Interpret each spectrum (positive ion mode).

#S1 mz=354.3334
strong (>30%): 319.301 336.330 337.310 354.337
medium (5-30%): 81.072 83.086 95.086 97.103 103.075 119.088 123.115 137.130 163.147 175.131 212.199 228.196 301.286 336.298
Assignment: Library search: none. No confident formula. Precursor loses NH3 to 337.310, H2O + NH3 to 319.301. Small ions: 97.103 C7H13+, 95.086 C7H11+, 83.086 C6H11+. RT 163 s.

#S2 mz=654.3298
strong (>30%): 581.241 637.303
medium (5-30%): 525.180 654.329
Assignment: [M+NH4]+ of C33H50O8P2; best candidate, uncertain: CC(C)(C)c1ccc(OP2(=O)OCC3(CO2)COP(=O)(Oc2ccc(C(C)(C)C)cc2C(C)(C)C)OC3)c(C(C)(C)C)c1. A better scan would help confirm this. RT 163 s.
Peak assignments: 525.180 C25H35O8P2+; 581.241 C29H43O8P2+; 637.303 C33H51O8P2+; 654.329 C33H54NO8P2+ precursor
Ranked candidates for C33H50O8P2 [M+NH4]+: CC(C)(C)c1ccc(OP2(=O)OCC3(CO2)COP(=O)(Oc2ccc(C(C)(C)C)cc2C(C)(C)C)OC3)c(C(C)(C)C)c1 (0.57); none of these (0.43)

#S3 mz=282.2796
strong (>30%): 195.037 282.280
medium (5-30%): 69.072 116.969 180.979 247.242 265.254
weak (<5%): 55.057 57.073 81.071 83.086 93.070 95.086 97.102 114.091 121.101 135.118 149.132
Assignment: The ion is C18H36NO+. RT 168 s.

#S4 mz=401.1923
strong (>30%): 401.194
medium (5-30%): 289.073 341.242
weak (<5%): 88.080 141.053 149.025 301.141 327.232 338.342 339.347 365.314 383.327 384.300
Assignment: Best ion formula, uncertain: C21H30NaO6+. A better scan would help confirm this. RT 173 s.

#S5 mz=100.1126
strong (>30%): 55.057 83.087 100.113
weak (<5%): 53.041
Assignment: The ion is C6H14N+. RT 176 s.

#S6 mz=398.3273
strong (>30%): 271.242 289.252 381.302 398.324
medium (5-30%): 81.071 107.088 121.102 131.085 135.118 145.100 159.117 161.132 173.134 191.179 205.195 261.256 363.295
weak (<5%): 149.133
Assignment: C23H44NO4+; most likely C23H40O4 as [M+NH4]+. No structure assigned. Likely class: Glycerolipids. RT 176 s.
Peak assignments: 81.071 C6H9+; 121.102 C9H13+; 131.085 C10H11+; 135.118 C10H15+; 149.133 C11H17+; 159.117 C12H15+; 161.132 C12H17+; 173.134 C13H17+; 191.179 C14H23+; 205.195 C15H25+; 271.242 C20H31+; 289.252 C20H33O+; 381.302 C23H41O4+; 398.324 C23H44NO4+ precursor

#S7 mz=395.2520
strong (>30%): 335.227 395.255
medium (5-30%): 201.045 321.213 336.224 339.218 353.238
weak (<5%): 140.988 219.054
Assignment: Best ion formula, uncertain: C21H40KO4+. Another ion of the same compound would help confirm this. Some main peaks are unassigned, so the spectrum may be mixed. RT 179 s.

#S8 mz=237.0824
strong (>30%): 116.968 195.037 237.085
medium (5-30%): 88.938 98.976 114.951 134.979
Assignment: Reads as calcium adduct ion (CaC8H21O3S+). RT 180 s.

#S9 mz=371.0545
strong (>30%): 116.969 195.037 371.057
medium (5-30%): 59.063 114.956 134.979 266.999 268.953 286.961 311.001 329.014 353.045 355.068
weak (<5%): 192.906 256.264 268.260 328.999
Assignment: Likely metal adduct ion. A better scan would help confirm this. RT 181 s.

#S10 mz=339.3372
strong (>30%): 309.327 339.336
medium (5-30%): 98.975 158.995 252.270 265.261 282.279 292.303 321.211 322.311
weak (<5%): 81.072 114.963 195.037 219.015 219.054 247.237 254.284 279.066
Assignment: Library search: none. Candidate ion formulas, none certain: C21H43N2O+, score 0.72. The first would be C21H42N2O as [M+H]+. If C21H43N2O+: fragment formulas: 322.311 C21H40NO+, 309.327 C20H41N2+, 292.303 C20H38N+, 282.279 C18H36NO+, 254.284 C17H36N+, 252.270 C17H34N+. Precursor loses NH3 to 322.311, CH2O to 309.327. RT 183 s.

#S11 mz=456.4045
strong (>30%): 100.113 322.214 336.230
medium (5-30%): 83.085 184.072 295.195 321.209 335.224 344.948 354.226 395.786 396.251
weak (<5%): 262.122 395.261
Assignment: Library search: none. No confident formula. Small ions: 100.113 C6H14N+, 83.085 C6H11+. RT 184 s.

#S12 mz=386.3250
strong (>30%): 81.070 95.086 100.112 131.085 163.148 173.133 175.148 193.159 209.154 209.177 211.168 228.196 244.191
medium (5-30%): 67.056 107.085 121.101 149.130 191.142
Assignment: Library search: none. Candidate ion formulas, none certain: C22H44NO4+, score 0.82. The first would be C22H43NO4 as [M+H]+. If C22H44NO4+: assigned ions: 244.191 C13H26NO3+, 228.196 C13H26NO2+, 211.168 C13H23O2+, 209.154 C13H21O2+, 193.159 C13H21O+, 175.148 C13H19+, 173.133 C13H17+, 163.148 C12H19+, 131.085 C10H11+, 121.101 C9H13+, 107.085 C8H11+, 100.112 C6H14N+, 95.086 C7H11+, 81.070 C6H9+. RT 186 s.

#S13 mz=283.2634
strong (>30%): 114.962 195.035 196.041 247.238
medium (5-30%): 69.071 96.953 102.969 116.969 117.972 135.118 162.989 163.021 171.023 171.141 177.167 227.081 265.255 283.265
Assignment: The ion is C18H35O2+. Some main peaks are unassigned, so the spectrum may be mixed. RT 188 s.

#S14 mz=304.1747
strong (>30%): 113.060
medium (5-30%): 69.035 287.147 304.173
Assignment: Tentatively C=C(C)C(=O)OCCOCCOCCOC(=O)C(=C)C or a related isomer (C14H22O6, [M+NH4]+). Likely class: Carboxylic acids and derivatives. RT 188 s.
Peak assignments: 113.060 C6H9O2+; 287.147 C14H23O6+; 304.173 C14H26NO6+ precursor
Ranked candidates for C14H22O6 [M+NH4]+: C=C(C)C(=O)OCCOCCOCCOC(=O)C(=C)C (0.47); none of these (0.53)

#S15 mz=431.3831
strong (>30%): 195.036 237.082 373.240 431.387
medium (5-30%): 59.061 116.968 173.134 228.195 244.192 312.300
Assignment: Best ion formula, uncertain: C29H51O2+. The call may need more than this one scan. Some main peaks are unassigned, so the spectrum may be mixed. RT 189 s.

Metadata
Sample origin: Homo sapiens
Sample: method: positive mode QTOF; material: cultured liver cells; strain: HepG2
Dataset: Metabolomics Workbench ST000665 - GNPS - Nonalcoholic fatty liver disease (NAFLD) Studies
Keywords: Metabolomics Workbench, ST000665, MS analysis
